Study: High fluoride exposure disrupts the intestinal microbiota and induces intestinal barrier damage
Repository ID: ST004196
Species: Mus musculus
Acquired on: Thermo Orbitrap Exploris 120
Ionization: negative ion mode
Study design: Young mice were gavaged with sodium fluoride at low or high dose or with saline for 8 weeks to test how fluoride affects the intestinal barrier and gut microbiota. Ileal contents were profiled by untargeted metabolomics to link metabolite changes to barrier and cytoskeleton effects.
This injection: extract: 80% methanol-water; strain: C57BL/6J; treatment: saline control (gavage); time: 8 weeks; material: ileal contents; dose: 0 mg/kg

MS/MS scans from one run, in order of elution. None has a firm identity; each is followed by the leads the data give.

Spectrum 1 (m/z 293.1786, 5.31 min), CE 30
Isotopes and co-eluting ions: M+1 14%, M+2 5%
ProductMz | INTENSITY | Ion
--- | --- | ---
96.960 | 6.0 | HO4S-
193.159 | 1.1 | C13H21O-
220.147 | 1.0 | 
221.154 | 2.8 | C14H21O2-
236.105 | 3.7 | 
293.178 | 100.0 | C14H29O4S- (precursor)
ID: [M-H]- of C14H30O4S; a weak lead is Myristyl sulfate, CCCCCCCCCCCCCCOS(=O)(=O)O or something close to it. A better scan would help confirm this. Estimated probability 0.63.
Possible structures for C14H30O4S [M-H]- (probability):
- Myristyl sulfate, CCCCCCCCCCCCCCOS(=O)(=O)O 63%
- something else 37%

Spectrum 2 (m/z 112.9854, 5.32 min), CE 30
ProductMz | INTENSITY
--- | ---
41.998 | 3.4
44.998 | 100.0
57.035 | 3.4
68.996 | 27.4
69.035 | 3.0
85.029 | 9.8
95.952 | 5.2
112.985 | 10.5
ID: The ion is C2F3O2-. Much of the strong signal is not assigned to this ion.

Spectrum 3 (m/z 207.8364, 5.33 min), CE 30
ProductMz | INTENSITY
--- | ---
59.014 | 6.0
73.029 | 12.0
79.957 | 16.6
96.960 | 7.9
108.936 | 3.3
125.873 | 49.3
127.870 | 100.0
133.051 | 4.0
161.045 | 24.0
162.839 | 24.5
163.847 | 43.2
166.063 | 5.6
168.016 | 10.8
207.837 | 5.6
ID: Likely inorganic or metal-containing ion. Estimated probability 0.80. The spectrum may be mixed.

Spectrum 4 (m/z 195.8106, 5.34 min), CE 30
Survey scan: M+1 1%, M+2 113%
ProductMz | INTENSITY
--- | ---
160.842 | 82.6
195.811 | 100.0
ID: Likely inorganic or metal-containing ion. A better scan would help confirm this. Estimated probability 0.68.

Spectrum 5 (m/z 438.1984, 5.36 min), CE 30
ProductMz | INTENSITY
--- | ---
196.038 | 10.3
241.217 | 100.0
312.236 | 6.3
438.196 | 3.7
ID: Candidate ion formulas, none certain: C18H32NO11- (score 0.08, explains 64%). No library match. The spectrum may be mixed.

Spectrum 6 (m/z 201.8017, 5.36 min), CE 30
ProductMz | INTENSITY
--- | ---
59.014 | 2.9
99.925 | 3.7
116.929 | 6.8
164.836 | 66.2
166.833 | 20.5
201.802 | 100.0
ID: Likely inorganic or metal-containing ion. Estimated probability 0.80.

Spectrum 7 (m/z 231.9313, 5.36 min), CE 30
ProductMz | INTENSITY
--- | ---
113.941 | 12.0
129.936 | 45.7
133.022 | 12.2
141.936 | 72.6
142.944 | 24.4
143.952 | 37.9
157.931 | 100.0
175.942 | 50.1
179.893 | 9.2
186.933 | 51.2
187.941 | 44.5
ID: Likely inorganic or metal-containing ion. Estimated probability 0.80.

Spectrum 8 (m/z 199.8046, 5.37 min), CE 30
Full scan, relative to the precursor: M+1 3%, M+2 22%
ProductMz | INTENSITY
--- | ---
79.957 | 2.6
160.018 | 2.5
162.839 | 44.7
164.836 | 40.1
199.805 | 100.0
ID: Likely inorganic or metal-containing ion. A better scan would help confirm this. Estimated probability 0.78.
